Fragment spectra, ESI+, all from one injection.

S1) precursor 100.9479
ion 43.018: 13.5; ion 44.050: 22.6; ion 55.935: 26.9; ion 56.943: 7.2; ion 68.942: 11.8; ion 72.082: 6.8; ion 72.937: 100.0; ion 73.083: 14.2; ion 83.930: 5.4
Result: Reads as inorganic or metal-containing ion.

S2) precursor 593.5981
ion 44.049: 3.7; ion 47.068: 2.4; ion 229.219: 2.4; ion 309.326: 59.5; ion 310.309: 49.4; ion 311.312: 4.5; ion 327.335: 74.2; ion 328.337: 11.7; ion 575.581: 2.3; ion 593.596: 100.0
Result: Likely CCCCCCCCCCCCCCCCCC(=O)NCCNC(=O)CCCCCCCCCCCCCCCCC or a close isomer (C38H76N2O2, [M+H]+).
Annotated peaks: m/z 593.596 C38H77N2O2+ precursor | m/z 327.335 C20H43N2O+ | m/z 310.309 C20H40NO+ | m/z 309.326 C20H41N2+ | m/z 44.049 C2H6N+
Candidates for C38H76N2O2 [M+H]+, with the chance of each: CCCCCCCCCCCCCCCCCC(=O)NCCNC(=O)CCCCCCCCCCCCCCCCC: 0.73 | none of these: 0.27

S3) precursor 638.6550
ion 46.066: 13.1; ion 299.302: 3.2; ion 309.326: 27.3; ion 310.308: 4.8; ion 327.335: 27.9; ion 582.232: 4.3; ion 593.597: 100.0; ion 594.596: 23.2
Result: Losses from the precursor: C2H7N to 593.597. Formula candidates: C40H84N3O2+, score 0.18.

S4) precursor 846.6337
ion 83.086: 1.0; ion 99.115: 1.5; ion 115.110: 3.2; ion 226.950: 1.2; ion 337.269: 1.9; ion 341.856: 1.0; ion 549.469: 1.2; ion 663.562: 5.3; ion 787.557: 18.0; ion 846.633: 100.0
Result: Ion C48H90NNaO7P+, likely [M+Na]+ of C48H90NO7P; structure open. Likely class: Glycerophospholipids.
Annotated peaks: m/z 846.633 C48H90NNaO7P+ precursor | m/z 787.557 C45H81NaO7P+ loss of C3H9N | m/z 337.269 C19H38NaO3+ | m/z 83.086 C6H11+

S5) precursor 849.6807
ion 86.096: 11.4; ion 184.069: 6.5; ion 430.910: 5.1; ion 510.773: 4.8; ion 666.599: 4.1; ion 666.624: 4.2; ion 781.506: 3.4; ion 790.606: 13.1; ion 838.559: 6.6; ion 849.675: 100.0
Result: Tentatively the lipid SM 43:2;O2 (C48H95N2O6P, [M+Na]+).

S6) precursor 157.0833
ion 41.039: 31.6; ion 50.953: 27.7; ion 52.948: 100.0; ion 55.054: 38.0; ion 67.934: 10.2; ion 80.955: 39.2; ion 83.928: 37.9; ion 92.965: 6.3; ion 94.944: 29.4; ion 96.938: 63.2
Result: Reads as inorganic or metal-containing ion.

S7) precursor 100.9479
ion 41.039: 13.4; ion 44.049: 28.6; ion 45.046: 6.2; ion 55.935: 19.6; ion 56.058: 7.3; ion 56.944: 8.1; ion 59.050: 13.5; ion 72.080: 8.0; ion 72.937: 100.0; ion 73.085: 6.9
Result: Reads as inorganic or metal-containing ion.

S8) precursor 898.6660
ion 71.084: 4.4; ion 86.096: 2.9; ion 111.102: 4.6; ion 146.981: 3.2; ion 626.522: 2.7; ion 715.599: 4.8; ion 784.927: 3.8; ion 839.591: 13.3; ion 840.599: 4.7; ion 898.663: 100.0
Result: Ion C52H94NNaO7P+, likely [M+Na]+ of C52H94NO7P; structure open. Likely class: Glycerophospholipids.
Annotated peaks: m/z 898.663 C52H94NNaO7P+ precursor | m/z 840.599 C49H86NaO7P+• | m/z 839.591 C49H85NaO7P+ loss of C3H9N | m/z 146.981 C2H5NaO4P+ | m/z 86.096 C5H12N+

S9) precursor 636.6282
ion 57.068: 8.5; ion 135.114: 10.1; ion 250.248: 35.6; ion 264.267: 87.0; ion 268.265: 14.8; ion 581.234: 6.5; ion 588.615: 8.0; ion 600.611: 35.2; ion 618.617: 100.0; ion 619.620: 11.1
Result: Likely the lipid Cer 41:1;O2 (C41H81NO3, [M+H]+). A better scan would help confirm this.
Annotated peaks: m/z 618.617 C41H80NO2+ loss of H2O | m/z 264.267 C18H34N+

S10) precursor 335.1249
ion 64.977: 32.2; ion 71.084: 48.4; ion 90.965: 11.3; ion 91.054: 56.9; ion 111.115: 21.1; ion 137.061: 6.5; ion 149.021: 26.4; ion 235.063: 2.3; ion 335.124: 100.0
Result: Tentatively Benzyl butyl phthalate, CCCCOC(=O)c1ccccc1C(=O)OCc1ccccc1 or a related isomer (C19H20O4, [M+Na]+).

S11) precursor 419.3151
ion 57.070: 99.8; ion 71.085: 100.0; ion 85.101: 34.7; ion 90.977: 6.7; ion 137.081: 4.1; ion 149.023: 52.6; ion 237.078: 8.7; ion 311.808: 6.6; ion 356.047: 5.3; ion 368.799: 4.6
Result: Formula candidates: C26H43O4+, score 0.78. Top candidate: [M+H]+ of C26H42O4. Under C26H43O4+: fragments: 149.023 C8H5O3+, 137.081 C5H13O4+, 85.101 C6H13+, 71.085 C5H11+, 57.070 C4H9+. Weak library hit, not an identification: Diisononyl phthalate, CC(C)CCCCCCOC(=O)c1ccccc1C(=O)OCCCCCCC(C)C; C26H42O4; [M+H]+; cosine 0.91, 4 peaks.

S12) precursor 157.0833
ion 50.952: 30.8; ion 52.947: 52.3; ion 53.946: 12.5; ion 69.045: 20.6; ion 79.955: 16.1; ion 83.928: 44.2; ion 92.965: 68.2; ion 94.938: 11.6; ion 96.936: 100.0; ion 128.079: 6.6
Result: Reads as inorganic or metal-containing ion.

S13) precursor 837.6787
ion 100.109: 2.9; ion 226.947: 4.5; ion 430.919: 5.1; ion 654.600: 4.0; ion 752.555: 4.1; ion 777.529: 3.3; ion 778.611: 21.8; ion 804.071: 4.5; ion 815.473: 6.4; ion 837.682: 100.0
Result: Tentative composition C47H95N2NaO6P+. A better scan would help confirm this.

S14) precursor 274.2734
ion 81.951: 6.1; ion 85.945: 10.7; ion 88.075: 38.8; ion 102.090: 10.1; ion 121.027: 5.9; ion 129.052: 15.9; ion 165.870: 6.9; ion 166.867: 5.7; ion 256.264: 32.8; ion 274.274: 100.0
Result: Composition C16H36NO2+; not identified further.
Annotated peaks: m/z 274.274 C16H36NO2+ precursor | m/z 256.264 C16H34NO+ loss of H2O | m/z 88.075 C4H10NO+ loss of C12H26O
Candidates, with the chance of each: Palmitic acid, CCCCCCCCCCCCCCCC(=O)O as [M+NH4]+: 0.30 | Lauryldiethanolamine, CCCCCCCCCCCCN(CCO)CCO as [M+H]+: 0.20 | none of these: 0.50

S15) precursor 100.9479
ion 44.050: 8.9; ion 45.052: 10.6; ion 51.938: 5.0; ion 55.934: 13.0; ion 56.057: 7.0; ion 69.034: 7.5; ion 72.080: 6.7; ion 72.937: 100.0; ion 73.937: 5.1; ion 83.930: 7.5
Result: Reads as inorganic or metal-containing ion.

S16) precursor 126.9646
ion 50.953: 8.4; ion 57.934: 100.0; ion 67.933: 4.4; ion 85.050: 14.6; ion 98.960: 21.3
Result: Reads as inorganic or metal-containing ion.

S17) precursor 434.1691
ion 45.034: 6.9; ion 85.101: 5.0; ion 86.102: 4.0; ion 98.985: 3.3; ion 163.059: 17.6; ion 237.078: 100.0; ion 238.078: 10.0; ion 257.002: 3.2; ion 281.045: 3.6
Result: Small ions: 85.101 C6H13+, 45.034 C2H5O+.

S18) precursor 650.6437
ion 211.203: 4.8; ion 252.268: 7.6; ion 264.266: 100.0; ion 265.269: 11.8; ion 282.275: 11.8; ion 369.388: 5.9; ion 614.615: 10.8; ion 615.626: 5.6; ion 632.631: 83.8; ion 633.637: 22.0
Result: Tentative composition C42H84NO3+. This ion alone may not settle the call. Some main peaks are unassigned, so the spectrum may be mixed.

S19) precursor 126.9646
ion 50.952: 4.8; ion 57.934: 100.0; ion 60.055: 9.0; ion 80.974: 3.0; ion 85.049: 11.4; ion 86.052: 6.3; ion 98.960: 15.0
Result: Reads as inorganic or metal-containing ion.

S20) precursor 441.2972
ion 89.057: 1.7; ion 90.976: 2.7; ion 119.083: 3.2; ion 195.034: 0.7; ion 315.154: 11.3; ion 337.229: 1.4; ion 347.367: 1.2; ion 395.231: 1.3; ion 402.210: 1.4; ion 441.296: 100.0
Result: Ion C26H42NaO4+, likely [M+Na]+ of C26H42O4; structure open.

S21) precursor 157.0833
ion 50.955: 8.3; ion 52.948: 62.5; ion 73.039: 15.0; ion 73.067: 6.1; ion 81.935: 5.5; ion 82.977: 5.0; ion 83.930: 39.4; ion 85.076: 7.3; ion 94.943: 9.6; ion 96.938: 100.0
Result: Reads as inorganic or metal-containing ion.

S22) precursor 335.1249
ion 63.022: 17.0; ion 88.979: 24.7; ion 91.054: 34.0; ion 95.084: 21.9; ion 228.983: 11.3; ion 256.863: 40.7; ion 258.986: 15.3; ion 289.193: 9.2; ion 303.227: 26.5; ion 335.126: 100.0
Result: Small ions: 91.054 C7H7+, 63.022 C5H3+.

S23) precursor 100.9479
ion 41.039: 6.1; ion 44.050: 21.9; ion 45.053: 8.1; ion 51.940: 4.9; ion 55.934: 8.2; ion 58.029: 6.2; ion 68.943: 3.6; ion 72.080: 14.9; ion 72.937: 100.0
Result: Reads as inorganic or metal-containing ion.

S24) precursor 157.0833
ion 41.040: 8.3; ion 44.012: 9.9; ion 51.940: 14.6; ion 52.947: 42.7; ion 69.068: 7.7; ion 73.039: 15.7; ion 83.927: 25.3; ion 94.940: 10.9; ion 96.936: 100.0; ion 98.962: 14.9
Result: Reads as inorganic or metal-containing ion.

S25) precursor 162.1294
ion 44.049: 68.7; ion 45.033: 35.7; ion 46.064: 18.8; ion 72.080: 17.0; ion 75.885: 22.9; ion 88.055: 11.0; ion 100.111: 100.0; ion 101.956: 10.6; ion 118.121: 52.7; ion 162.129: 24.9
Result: Small ions: 100.111 C6H14N+, 72.080 C4H10N+, 46.064 C2H8N+, 44.049 C2H6N+.

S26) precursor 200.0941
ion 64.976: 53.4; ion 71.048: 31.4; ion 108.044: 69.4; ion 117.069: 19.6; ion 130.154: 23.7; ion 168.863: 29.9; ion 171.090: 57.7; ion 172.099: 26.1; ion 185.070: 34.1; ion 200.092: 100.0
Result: Losses from the precursor: CO to 172.099.

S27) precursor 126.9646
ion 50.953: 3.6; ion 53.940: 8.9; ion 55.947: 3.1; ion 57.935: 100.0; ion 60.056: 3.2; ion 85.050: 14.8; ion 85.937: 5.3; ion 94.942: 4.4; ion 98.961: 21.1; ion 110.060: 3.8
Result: Reads as inorganic or metal-containing ion.

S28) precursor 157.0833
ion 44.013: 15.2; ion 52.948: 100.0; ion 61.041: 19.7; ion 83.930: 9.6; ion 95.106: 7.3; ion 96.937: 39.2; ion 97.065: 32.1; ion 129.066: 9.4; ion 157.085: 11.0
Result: Reads as inorganic or metal-containing ion. A better scan would help confirm this.

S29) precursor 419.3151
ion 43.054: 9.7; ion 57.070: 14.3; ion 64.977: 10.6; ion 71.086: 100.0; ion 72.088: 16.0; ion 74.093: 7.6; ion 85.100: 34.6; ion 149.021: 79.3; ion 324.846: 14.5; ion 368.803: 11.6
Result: Tentative composition C26H43O4+. This spectrum alone may not be enough to confirm it.
Annotated peaks: m/z 85.100 C6H13+ | m/z 71.086 C5H11+ | m/z 57.070 C4H9+ | m/z 43.054 C3H7+

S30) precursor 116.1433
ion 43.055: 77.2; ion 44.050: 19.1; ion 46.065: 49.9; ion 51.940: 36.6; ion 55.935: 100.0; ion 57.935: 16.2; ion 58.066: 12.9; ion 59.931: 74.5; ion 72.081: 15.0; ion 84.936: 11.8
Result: Ion C7H18N+, likely [M+H]+ of C7H17N; structure open. Some main peaks are unassigned, so the spectrum may be mixed.

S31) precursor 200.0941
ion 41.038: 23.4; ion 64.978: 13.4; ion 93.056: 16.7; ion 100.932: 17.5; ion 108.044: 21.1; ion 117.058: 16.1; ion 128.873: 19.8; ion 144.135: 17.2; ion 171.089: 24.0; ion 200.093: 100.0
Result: Small ions: 41.038 C3H5+.

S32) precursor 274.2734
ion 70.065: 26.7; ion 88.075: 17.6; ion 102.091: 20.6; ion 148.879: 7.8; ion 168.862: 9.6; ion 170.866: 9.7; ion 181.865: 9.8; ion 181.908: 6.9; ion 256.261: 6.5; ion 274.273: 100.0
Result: Tentatively Lauryldiethanolamine, CCCCCCCCCCCCN(CCO)CCO or a related isomer (C16H35NO2, [M+H]+).

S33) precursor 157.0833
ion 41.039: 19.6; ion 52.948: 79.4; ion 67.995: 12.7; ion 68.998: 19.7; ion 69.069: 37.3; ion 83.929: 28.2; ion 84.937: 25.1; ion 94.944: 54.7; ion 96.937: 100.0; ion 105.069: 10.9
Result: Reads as inorganic or metal-containing ion.

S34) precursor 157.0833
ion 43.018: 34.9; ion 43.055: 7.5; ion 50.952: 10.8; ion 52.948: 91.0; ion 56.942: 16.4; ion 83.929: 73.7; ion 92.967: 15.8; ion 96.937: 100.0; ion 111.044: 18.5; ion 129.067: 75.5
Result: Reads as inorganic or metal-containing ion.

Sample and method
Sample origin: Homo sapiens
Instrument: 6545 Q-TOF LC/MS
Project: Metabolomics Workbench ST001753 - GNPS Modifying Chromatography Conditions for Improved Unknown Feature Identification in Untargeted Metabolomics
Tags: GNPS
